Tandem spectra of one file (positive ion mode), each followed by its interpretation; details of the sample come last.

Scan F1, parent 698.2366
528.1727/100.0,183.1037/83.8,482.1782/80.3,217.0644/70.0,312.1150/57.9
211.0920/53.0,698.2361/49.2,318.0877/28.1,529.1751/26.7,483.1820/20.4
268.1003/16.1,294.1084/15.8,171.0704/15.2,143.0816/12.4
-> Candidate ion formulas, none certain: C34H40N3O11S+ 0.18. tR 143 s.

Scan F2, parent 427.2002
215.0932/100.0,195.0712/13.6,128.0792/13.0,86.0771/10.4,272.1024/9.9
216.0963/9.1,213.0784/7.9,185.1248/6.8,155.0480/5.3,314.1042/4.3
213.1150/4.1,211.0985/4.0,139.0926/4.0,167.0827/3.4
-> Best ion formula, uncertain: C22H28ClN6O+. (p = 0.60). tR 147 s.
Assigned peaks: 155.0480 C11H7O+; 213.0784 C10H14ClN2O+; 213.1150 C11H18ClN2+; 215.0932 C10H16ClN2O+; 314.1042 C17H17ClN3O+ loss of C5H11N3

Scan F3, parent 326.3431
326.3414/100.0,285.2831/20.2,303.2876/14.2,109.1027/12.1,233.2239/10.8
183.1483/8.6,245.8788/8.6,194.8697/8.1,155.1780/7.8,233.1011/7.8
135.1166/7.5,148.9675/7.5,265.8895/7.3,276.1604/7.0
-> No confident match or formula. tR 445 s.

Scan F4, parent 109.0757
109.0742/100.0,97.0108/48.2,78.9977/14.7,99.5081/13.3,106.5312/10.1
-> C6H9N2+; most likely C6H8N2 as [M+H]+. No structure assigned. tR 589 s.

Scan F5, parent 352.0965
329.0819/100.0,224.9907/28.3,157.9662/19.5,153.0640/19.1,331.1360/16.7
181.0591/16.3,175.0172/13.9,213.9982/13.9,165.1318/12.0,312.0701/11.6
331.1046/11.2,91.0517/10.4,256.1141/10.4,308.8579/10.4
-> No annotation. tR 630 s.

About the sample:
Mass spectrometer: maXis 4G
Sample: run type: blank
Data set: AMG Bloom Attack
